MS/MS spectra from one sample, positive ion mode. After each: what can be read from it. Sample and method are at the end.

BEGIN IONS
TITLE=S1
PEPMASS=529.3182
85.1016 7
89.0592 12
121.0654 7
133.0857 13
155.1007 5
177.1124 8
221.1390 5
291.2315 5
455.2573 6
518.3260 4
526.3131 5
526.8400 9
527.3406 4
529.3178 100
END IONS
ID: Ion formula probably C31H45O7+. This scan alone may not settle the call. tR 6.2 min.

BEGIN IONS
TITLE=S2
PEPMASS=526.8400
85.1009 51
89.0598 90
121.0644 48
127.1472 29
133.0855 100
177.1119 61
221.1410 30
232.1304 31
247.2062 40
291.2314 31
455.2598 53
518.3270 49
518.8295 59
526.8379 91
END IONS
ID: Low-mass fragments fit 133.0855 C6H13O3+, 127.1472 C9H19+, 121.0644 C8H9O+, 89.0598 C4H9O2+, 85.1009 C6H13+. Often a marker: 133.0855 (polyethylene glycol unit), 89.0598 (polyethylene glycol unit); isomers are possible. No confident formula. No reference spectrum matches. tR 6.2 min.

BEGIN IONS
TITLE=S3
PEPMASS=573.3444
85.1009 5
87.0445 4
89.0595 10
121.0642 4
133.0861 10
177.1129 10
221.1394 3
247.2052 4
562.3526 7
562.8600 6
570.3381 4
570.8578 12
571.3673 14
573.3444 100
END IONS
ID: Low-mass fragments fit 133.0861 C6H13O3+, 89.0595 C4H9O2+, 87.0445 C4H7O2+, 85.1009 C6H13+. Often a marker: 133.0861 (polyethylene glycol unit), 89.0595 (polyethylene glycol unit); isomers are possible. No confident formula. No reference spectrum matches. tR 6.2 min.

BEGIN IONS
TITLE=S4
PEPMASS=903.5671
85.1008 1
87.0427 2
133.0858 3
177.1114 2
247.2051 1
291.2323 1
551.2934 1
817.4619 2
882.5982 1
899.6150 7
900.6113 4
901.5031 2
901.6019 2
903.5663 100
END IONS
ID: Ion formula probably C45H84NaO16+. This ion alone may not settle the call. tR 6.2 min.

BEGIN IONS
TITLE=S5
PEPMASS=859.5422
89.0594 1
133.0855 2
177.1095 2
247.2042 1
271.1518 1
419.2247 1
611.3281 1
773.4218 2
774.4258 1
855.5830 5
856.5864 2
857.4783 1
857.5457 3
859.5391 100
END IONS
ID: Ion formula probably C43H80NaO15+. This scan alone may not settle the call. tR 6.3 min.

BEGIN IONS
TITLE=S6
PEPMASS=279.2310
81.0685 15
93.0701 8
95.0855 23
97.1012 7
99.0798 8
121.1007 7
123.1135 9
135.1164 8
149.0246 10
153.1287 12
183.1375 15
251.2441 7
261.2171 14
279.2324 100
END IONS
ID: Composition C18H31O2+; not identified further. tR 6.3 min.

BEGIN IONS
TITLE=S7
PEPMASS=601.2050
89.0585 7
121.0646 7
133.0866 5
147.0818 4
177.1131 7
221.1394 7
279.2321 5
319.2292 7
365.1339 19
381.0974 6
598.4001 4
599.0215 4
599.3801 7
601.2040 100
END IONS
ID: Ion formula probably C32H34NaO10+. This scan alone may not settle the call. tR 6.3 min.

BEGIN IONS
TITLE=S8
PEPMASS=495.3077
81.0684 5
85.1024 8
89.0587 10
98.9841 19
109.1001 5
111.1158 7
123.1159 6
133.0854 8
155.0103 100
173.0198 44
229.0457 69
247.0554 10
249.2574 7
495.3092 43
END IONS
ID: Probably LPG O-18:2, C24H47O8P, as [M+H]+. (p = 0.73). tR 6.3 min.
Peak formulas, by exact mass: 89.0587 C4H9O2+; 98.9841 H4O4P+; 109.1001 C8H13+; 111.1158 C8H15+; 123.1159 C9H15+; 133.0854 C6H13O3+; 155.0103 C3H8O5P+; 173.0198 C3H10O6P+; 249.2574 C18H33+; 495.3092 C24H48O8P+ (precursor)

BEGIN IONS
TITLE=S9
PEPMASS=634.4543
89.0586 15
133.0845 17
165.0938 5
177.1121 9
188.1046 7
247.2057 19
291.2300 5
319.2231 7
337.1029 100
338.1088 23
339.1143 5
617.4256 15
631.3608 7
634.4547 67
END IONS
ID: Ion formula probably C33H64NO10+. This scan alone may not settle the call. tR 6.3 min.

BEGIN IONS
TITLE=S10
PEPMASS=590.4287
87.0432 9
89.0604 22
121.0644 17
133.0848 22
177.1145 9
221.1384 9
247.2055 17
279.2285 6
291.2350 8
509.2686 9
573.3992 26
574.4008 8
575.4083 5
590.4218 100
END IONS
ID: Ion formula probably C31H60NO9+. This scan alone may not settle the call. (p = 0.81). tR 6.3 min.
Peak formulas, by exact mass: 87.0432 C4H7O2+; 121.0644 C8H9O+; 247.2055 C17H27O+; 573.3992 C31H57O9+ loss of NH3; 590.4218 C31H60NO9+ (precursor)

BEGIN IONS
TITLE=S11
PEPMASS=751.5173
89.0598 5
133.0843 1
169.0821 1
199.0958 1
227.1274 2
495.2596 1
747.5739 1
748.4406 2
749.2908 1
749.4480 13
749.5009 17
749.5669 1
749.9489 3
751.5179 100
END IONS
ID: Ion formula probably C37H76NaO13+. This ion alone may not settle the call. tR 6.3 min.

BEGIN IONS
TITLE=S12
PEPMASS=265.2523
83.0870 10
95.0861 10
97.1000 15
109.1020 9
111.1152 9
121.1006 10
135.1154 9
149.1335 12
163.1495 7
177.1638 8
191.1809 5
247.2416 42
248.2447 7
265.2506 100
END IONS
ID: Composition C18H33O+; not identified further. This scan alone may not settle the call. tR 6.4 min.

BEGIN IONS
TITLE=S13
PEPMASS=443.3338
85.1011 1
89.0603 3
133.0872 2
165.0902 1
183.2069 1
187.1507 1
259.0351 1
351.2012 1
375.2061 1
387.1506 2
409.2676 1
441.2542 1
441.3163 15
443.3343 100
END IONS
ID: Composition C23H48NaO6+; not identified further. This ion alone may not settle the call. tR 6.4 min.

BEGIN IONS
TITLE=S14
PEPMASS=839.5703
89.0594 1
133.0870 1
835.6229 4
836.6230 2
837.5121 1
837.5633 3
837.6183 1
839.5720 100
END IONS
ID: Ion formula probably C41H84NaO15+. This ion alone may not settle the call. tR 6.4 min.

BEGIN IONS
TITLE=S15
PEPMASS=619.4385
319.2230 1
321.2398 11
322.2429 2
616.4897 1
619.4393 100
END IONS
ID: Likely formula C31H64O10 ([M+Na]+, ion C31H64NaO10+). Class: Organooxygen compounds. This ion alone may not settle the call. (p = 0.89). tR 6.5 min.

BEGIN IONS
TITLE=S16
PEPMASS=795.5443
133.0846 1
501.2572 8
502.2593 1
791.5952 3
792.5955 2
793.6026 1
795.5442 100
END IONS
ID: Ion formula probably C39H80NaO14+. This ion alone may not settle the call. tR 6.6 min.

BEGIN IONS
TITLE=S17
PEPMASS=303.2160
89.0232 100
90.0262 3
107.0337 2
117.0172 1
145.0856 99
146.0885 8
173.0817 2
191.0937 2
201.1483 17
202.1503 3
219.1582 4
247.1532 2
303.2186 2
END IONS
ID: [M+H]+ of C16H30O5, probably dibutyl 2-butoxybutanedioate, CCCCOC(=O)CC(OCCCC)C(=O)OCCCC. (p = 0.72). tR 6.6 min.
Peak formulas, by exact mass: 89.0232 C3H5O3+; 145.0856 C7H13O3+; 201.1483 C11H21O3+; 303.2186 C16H31O5+ (precursor)
Structure candidates for C16H30O5 [M+H]+, most likely first: dibutyl 2-butoxybutanedioate, CCCCOC(=O)CC(OCCCC)C(=O)OCCCC 0.72; bis(2-methylpropyl) 2-(2-methylpropoxy)butanedioate, CC(C)COC(=O)CC(OCC(C)C)C(=O)OCC(C)C 0.03; not listed 0.25

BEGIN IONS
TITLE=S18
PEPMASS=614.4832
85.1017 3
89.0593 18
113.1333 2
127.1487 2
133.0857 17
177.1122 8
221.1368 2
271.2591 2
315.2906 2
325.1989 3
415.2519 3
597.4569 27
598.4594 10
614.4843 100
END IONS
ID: Tentatively CCCCCCCCCCCCCOCCOCCOCCOCCOCCOCCOCCOCCOCCO or a related isomer (C31H64O10, [M+NH4]+). Class: Organooxygen compounds. (p = 0.51). tR 6.6 min.
Peak formulas, by exact mass: 85.1017 C6H13+; 89.0593 C4H9O2+; 127.1487 C9H19+; 133.0857 C6H13O3+; 177.1122 C8H17O4+; 325.1989 C18H29O5+; 415.2519 C18H39O10+; 597.4569 C31H65O10+ loss of NH3; 614.4843 C31H68NO10+ (precursor)
Structure candidates for C31H64O10 [M+NH4]+, most likely first: CCCCCCCCCCCCCOCCOCCOCCOCCOCCOCCOCCOCCOCCO 0.37; CC(C)CCCCCCCCCCOCCOCCOCCOCCOCCOCCOCCOCCOCCO 0.06; CCCCCCCCCCC(C)COCCOCCOCCOCCOCCOCCOCCOCCOCCO 0.04; not listed 0.53

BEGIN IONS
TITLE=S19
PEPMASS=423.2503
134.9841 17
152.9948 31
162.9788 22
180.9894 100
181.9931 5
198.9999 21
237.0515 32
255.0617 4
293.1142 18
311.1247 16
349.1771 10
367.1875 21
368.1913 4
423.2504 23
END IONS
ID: [M+H]+ of C20H39O7P, probably dibutyl 2-dibutoxyphosphorylbutanedioate, CCCCOC(=O)CC(C(=O)OCCCC)P(=O)(OCCCC)OCCCC. (p = 0.76). tR 6.6 min.
Peak formulas, by exact mass: 134.9841 C3H4O4P+; 152.9948 C3H6O5P+; 162.9788 C4H4O5P+; 180.9894 C4H6O6P+; 198.9999 C4H8O7P+; 237.0515 C8H14O6P+; 255.0617 C8H16O7P+; 293.1142 C12H22O6P+; 311.1247 C12H24O7P+; 349.1771 C16H30O6P+ loss of C4H10O; 367.1875 C16H32O7P+ loss of C4H8; 423.2504 C20H40O7P+ (precursor)
Structure candidates for C20H39O7P [M+H]+, most likely first: dibutyl 2-dibutoxyphosphorylbutanedioate, CCCCOC(=O)CC(C(=O)OCCCC)P(=O)(OCCCC)OCCCC 0.76; not listed 0.24

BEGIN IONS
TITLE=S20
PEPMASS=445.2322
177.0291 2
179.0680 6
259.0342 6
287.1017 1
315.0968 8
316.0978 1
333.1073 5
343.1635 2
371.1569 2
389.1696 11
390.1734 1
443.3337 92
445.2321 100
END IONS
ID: Ion formula probably C20H39NaO7P+. tR 6.6 min.

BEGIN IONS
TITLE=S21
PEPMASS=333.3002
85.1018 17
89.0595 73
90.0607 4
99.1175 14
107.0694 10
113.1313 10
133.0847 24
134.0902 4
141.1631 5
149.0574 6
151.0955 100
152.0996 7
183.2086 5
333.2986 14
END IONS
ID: Likely formula C19H40O4 ([M+H]+, ion C19H41O4+). Class: Organooxygen compounds. This scan alone may not settle the call. (p = 0.84). tR 6.7 min.
Peak formulas, by exact mass: 85.1018 C6H13+; 99.1175 C7H15+; 107.0694 C4H11O3+; 113.1313 C8H17+; 141.1631 C10H21+; 151.0955 C6H15O4+; 333.2986 C19H41O4+ (precursor)
Structure candidates for C19H40O4 [M+H]+, most likely first: 2-[2-(2-tridecoxyethoxy)ethoxy]ethanol, CCCCCCCCCCCCCOCCOCCOCCO 0.41; 2-[2-[2-(11-methyldodecoxy)ethoxy]ethoxy]ethanol, CC(C)CCCCCCCCCCOCCOCCOCCO 0.04; not listed 0.55

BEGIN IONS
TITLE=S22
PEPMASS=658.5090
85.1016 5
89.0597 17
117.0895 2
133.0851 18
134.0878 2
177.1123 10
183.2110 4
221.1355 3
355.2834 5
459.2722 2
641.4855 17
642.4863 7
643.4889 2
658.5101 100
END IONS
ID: Tentatively C13-Alcohol-10-ethoxylate, CCCCCCCCCCCCCOCCOCCOCCOCCOCCOCCOCCOCCOCCOCCO or a related isomer (C33H68O11, [M+NH4]+). Class: Organooxygen compounds. (p = 0.52). tR 6.7 min.
Peak formulas, by exact mass: 85.1016 C6H13+; 89.0597 C4H9O2+; 133.0851 C6H13O3+; 177.1123 C8H17O4+; 183.2110 C13H27+; 355.2834 C21H39O4+; 658.5101 C33H72NO11+ (precursor)
Structure candidates for C33H68O11 [M+NH4]+, most likely first: C13-Alcohol-10-ethoxylate, CCCCCCCCCCCCCOCCOCCOCCOCCOCCOCCOCCOCCOCCOCCO 0.40; CC(C)CCCCCCCCCCOCCOCCOCCOCCOCCOCCOCCOCCOCCOCCO 0.07; not listed 0.53

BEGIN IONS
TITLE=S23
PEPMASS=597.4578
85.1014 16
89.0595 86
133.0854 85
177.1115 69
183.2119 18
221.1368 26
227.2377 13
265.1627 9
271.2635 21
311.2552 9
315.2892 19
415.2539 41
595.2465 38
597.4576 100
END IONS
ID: Likely formula C31H64O10 ([M+H]+, ion C31H65O10+). Class: Organooxygen compounds. (p = 0.82). tR 6.7 min.
Peak formulas, by exact mass: 85.1014 C6H13+; 89.0595 C4H9O2+; 133.0854 C6H13O3+; 177.1115 C8H17O4+; 271.2635 C17H35O2+; 315.2892 C19H39O3+; 415.2539 C18H39O10+; 597.4576 C31H65O10+ (precursor)
Structure candidates for C31H64O10 [M+H]+, most likely first: CCCCCCCCCCCCCOCCOCCOCCOCCOCCOCCOCCOCCOCCO 0.35; CCCCCCCCCCC(C)COCCOCCOCCOCCOCCOCCOCCOCCOCCO 0.04; CC(C)CCCCCCCCCCOCCOCCOCCOCCOCCOCCOCCOCCOCCO 0.04; CCCCCCCC(CCCCC)OCCOCCOCCOCCOCCOCCOCCOCCOCCO 0.03; not listed 0.54

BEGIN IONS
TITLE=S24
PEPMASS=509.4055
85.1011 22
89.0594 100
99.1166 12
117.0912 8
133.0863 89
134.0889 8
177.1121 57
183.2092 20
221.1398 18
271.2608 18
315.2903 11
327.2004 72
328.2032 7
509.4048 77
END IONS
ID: Likely formula C27H56O8 ([M+H]+, ion C27H57O8+). (p = 0.89). tR 6.8 min.
Peak formulas, by exact mass: 85.1011 C6H13+; 99.1166 C7H15+; 117.0912 C6H13O2+; 327.2004 C14H31O8+; 509.4048 C27H57O8+ (precursor)
Structure candidates for C27H56O8 [M+H]+, most likely first: CCCCCCCCCCCCCOCCOCCOCCOCCOCCOCCOCCO 0.27; CC(C)CCCCCCCCCCOCCOCCOCCOCCOCCOCCOCCO 0.11; not listed 0.62

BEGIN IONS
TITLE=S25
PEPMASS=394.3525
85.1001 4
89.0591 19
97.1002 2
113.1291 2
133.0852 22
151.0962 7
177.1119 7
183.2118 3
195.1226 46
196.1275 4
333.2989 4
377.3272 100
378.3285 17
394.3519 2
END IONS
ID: Likely formula C21H44O5 ([M+NH4]+, ion C21H48NO5+). tR 6.8 min.

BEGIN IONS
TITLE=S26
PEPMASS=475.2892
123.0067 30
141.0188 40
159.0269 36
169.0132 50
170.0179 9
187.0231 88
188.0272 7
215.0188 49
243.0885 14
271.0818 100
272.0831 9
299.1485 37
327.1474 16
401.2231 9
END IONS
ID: Likely formula C24H42O9 ([M+H]+, ion C24H43O9+). Class: Carboxylic acids and derivatives. This scan alone may not settle the call. (p = 0.89). tR 6.8 min.
Peak formulas, by exact mass: 141.0188 C6H5O4+; 169.0132 C7H5O5+; 187.0231 C7H7O6+; 215.0188 C8H7O7+; 299.1485 C15H23O6+

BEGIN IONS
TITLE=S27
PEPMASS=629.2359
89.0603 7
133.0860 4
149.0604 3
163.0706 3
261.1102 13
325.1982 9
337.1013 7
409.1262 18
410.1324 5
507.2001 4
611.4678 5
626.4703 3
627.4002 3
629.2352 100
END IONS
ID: Low-mass fragments fit 133.0860 C6H13O3+. Often a marker: 133.0860 (polyethylene glycol unit); isomers are possible. No confident formula. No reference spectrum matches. tR 6.9 min.

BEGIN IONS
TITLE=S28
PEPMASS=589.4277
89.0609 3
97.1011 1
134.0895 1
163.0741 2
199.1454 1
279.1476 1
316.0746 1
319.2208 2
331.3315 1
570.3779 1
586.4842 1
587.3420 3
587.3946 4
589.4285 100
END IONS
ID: Low-mass fragments fit 97.1011 C7H13+. No confident formula. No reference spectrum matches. tR 6.9 min.

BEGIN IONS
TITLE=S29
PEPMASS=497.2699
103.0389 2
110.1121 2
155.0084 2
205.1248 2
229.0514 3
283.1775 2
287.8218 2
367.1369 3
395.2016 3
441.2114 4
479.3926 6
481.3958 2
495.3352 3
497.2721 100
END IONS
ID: Low-mass fragments fit 103.0389 C4H7O3+. No confident formula. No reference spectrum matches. tR 6.9 min.

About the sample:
Organism or sample type: Homo sapiens
Mass spectrometer: maXis
Sample metadata: material: feces
Data set: Danone fermentation study
Repository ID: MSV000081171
